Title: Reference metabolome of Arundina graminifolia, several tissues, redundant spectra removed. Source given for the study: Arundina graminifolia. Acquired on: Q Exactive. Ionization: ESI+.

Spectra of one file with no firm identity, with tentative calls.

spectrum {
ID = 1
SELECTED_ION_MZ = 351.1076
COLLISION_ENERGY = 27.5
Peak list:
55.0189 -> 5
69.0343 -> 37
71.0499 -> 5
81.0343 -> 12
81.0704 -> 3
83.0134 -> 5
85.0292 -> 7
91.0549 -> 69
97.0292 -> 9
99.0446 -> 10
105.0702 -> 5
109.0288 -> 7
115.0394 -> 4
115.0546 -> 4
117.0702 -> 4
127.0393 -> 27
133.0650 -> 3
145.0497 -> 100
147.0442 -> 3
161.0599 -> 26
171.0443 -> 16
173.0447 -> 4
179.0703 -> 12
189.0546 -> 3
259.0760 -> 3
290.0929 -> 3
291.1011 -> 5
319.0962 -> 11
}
C17H19O8+; most likely C17H18O8 as [M+H]+. No structure assigned. Confidence 0.80.
Peak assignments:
- 179.0703 C10H11O3+
- 173.0447 C7H9O5+
- 171.0443 C11H7O2+
- 161.0599 C10H9O2+
- 145.0497 C6H9O4+
- 127.0393 C6H7O3+
- 117.0702 C9H9+
- 109.0288 C6H5O2+
- 105.0702 C8H9+
- 99.0446 C5H7O2+
- 97.0292 C5H5O2+
- 91.0549 C7H7+
- 85.0292 C4H5O2+
- 83.0134 C4H3O2+
- 81.0343 C5H5O+
- 71.0499 C4H7O+
- 69.0343 C4H5O+
- 55.0189 C3H3O+

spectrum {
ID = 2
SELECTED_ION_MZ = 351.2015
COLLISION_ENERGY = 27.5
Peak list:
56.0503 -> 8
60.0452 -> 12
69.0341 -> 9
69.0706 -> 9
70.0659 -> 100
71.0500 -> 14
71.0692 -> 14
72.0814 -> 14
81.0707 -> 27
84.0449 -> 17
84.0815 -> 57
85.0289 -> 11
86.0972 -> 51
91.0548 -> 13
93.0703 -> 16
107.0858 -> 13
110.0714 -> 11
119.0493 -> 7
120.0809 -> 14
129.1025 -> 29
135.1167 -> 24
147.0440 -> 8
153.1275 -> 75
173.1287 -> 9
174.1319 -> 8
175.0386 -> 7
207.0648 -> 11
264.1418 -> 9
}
Small ions: 173.1287 C8H17N2O2+, 153.1275 C10H17O+, 135.1167 C10H15+, 129.1025 C6H13N2O+, 120.0809 C8H10N+, 110.0714 C5H8N3+, 107.0858 C8H11+, 93.0703 C7H9+, 91.0548 C7H7+, 85.0289 C4H5O2+, 84.0815 C5H10N+, 84.0449 C4H6NO+, 72.0814 C4H10N+, 69.0341 C4H5O+.

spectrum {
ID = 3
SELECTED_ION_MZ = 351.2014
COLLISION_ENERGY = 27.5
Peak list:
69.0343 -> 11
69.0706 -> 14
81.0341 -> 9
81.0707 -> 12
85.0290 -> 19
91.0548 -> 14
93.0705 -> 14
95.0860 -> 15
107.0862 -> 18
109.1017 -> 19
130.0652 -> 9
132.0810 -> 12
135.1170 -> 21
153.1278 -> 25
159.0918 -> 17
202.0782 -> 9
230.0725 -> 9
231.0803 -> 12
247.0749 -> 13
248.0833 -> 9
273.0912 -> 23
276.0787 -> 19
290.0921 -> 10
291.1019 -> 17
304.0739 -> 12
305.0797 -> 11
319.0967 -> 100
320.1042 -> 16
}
Best ion formula, uncertain: C16H31O8+. Some main peaks are unassigned, so the spectrum may be mixed.
